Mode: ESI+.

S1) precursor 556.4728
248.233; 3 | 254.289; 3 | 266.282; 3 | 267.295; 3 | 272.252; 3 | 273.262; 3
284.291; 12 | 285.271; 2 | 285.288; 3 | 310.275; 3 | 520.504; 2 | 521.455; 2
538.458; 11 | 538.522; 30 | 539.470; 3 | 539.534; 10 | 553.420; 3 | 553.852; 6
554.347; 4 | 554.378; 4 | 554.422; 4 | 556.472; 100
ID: Tentative composition C36H62NO3+. tR 9.7 min.

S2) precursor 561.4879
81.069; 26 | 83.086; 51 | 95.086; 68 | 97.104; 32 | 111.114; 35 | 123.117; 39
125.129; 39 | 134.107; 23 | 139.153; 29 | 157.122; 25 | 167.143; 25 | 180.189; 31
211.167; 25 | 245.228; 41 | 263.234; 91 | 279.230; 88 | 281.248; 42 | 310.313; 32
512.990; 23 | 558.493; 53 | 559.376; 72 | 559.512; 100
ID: Tentative composition C34H66NaO4+. Another ion of the same compound would help confirm this. tR 9.7 min.

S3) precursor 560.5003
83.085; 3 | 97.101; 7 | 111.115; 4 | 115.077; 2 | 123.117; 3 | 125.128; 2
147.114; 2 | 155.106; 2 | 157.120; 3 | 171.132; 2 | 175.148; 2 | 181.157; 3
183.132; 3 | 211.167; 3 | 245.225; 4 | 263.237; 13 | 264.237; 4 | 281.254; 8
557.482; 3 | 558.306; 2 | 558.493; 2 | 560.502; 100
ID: Tentative composition C36H66NO3+. A better scan would help confirm this. tR 9.7 min.

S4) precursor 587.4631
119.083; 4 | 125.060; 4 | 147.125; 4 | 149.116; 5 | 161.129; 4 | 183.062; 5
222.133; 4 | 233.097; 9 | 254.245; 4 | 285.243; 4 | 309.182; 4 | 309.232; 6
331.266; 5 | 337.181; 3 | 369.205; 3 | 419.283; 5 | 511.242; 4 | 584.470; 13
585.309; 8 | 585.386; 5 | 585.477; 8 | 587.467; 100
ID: Tentative composition C37H63O5+. A better scan would help confirm this. tR 9.8 min.

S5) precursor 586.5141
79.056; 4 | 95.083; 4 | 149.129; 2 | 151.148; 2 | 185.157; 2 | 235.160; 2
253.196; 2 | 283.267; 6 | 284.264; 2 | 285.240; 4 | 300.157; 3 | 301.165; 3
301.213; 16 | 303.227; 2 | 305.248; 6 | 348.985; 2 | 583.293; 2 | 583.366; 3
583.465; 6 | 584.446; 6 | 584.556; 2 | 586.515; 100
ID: Tentative composition C36H69NNaO3+. Another ion of the same compound would help confirm this. tR 9.8 min.

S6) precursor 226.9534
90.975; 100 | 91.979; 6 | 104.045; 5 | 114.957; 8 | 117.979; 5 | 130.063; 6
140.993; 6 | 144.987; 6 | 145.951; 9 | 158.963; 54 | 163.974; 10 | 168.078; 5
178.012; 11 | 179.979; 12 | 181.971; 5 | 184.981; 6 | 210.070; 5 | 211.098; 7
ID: Likely inorganic or metal-containing ion. tR 9.9 min.

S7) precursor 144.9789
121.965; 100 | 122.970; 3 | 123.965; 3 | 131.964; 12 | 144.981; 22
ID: Likely inorganic or metal-containing ion. A better scan would help confirm this. tR 9.9 min.

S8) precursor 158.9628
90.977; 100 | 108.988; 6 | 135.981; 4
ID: Likely inorganic or metal-containing ion. tR 9.9 min.

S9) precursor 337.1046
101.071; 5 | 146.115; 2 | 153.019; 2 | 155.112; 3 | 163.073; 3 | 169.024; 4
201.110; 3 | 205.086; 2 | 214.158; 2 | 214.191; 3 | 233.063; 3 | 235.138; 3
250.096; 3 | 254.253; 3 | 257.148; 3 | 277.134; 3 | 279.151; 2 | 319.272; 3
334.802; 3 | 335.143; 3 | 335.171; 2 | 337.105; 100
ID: Tentative composition C18H18NaO5+. A better scan would help confirm this. tR 9.9 min.

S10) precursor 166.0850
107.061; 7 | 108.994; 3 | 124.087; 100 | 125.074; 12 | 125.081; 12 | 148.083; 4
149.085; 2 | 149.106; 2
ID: Tentative composition C9H12NO2+. A better scan would help confirm this. tR 9.9 min.

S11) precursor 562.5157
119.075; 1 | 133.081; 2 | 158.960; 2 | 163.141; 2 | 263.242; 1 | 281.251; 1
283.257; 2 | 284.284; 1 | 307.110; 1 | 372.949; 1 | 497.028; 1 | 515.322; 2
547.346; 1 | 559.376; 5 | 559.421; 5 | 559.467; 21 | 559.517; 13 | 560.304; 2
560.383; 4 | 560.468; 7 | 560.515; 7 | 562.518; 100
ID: Tentative composition C36H68NO3+. A better scan would help confirm this. tR 10.0 min.

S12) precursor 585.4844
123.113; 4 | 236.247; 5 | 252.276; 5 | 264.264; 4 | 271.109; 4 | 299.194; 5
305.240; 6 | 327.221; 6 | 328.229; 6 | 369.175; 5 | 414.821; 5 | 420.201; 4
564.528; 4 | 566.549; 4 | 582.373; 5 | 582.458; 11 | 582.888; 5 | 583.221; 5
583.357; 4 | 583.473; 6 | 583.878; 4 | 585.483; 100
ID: Tentative composition C36H66NaO4+. A better scan would help confirm this. tR 10.0 min.

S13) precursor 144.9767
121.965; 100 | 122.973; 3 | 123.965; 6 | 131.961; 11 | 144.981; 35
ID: Likely inorganic or metal-containing ion. A better scan would help confirm this. tR 10.0 min.

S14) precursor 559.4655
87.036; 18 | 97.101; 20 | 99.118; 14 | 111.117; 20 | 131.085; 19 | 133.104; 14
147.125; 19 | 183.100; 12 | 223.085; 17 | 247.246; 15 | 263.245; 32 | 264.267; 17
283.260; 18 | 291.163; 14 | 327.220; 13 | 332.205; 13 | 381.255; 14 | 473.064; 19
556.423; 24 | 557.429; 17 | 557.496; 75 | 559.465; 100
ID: Fragments with one fitting formula: 131.085 C10H11+, 111.117 C8H15+, 97.101 C7H13+. tR 10.0 min.

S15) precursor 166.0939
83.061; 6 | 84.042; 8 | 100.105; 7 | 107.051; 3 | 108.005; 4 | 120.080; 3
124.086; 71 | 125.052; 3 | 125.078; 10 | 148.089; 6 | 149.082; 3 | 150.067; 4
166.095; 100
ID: Tentative composition C6H13N3NaO+. A better scan would help confirm this. tR 10.1 min.
Assigned peaks: 166.095 C6H13N3NaO+ precursor; 124.086 C6H10N3+ (H3NaO lost); 84.042 C2H7NNaO+ (C4H6N2 lost); 83.061 C4H7N2+ (C2H6NNaO lost)

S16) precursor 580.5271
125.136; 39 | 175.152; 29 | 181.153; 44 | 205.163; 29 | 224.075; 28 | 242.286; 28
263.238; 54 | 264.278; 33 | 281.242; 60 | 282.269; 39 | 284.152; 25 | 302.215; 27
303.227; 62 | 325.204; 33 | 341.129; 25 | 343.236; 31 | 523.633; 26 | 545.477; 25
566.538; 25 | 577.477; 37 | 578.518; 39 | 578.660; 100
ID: Tentative composition C36H70NO4+. A better scan would help confirm this. Much of the strong signal is not assigned to this ion. tR 10.1 min.

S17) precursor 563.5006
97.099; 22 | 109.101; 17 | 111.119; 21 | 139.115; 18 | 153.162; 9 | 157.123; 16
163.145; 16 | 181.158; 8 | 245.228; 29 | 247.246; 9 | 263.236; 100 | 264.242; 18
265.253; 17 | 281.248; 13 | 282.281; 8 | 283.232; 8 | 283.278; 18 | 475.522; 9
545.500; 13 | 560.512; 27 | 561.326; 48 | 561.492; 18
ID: Composition C36H67O4+; not identified further. A better scan would help confirm this. tR 10.1 min.

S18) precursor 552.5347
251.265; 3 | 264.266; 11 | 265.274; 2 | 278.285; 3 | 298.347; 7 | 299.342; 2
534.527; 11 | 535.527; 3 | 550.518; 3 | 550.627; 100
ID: Tentative composition C35H70NO3+. Much of the strong signal is not assigned to this ion. tR 10.1 min.

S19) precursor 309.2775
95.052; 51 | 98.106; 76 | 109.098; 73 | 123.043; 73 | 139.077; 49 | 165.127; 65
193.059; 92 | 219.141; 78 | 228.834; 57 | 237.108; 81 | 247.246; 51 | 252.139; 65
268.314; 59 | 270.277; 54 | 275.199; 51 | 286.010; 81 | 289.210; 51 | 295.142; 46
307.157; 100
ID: Tentative composition C20H37O2+. A better scan would help confirm this. tR 10.1 min.

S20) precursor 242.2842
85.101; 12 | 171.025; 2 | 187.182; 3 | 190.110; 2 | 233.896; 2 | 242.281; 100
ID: Fragments with one fitting formula: 85.101 C6H13+. Tentative formulas, best first: C16H36N+ (score 0.19, explains 38%). tR 10.1 min.

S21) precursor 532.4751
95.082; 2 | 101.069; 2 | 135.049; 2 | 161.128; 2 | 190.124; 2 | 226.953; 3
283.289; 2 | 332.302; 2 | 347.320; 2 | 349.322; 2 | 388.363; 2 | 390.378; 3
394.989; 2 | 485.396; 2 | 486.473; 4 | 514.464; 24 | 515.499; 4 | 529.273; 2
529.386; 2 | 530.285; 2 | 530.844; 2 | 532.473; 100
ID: Tentative composition C34H62NO3+. A better scan would help confirm this. tR 10.2 min.

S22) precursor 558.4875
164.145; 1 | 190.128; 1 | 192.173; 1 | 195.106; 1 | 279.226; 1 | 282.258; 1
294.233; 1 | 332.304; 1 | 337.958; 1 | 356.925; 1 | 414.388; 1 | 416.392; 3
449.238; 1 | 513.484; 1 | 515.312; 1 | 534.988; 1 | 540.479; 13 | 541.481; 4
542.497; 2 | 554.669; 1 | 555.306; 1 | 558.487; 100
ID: Tentative composition C36H64NO3+. tR 10.2 min.
Candidates for C36H63NO3 [M+H]+, with the chance of each: CCCCN(C)C(=O)CCCCCCCCCCCC1CC2CC(=O)CCC2(C)C2CCC3(C)C(O)CCC3C12: 0.22; C=CCC(O)(CC=C)CCCCCN(CCCCCC(O)(CC=C)CC=C)CCCCCC(O)(CC=C)CC=C: 0.06; CCCCCNC(=O)CCCCCCCCCCCC1CC2CC(=O)CCC2(C)C2CCC3(C)C(O)CCC3C12: 0.06; CCCCCNC(=O)CCCCCCCCCCCC1CC2(C)C(O)CCC2C2CCC3CC(=O)CCC3(C)C12: 0.04; something else: 0.62
Assigned peaks: 558.487 C36H64NO3+ precursor; 540.479 C36H62NO2+ (H2O lost); 294.233 C22H30+•; 192.173 C13H22N+

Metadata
Source: Homo sapiens
Mass spectrometer: impact
Material: feces
Extract: ethanol-water (9:1)
Method: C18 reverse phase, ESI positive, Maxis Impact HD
Clinical group: healthy
Time: day 2
Dataset: Malawi Legume Study
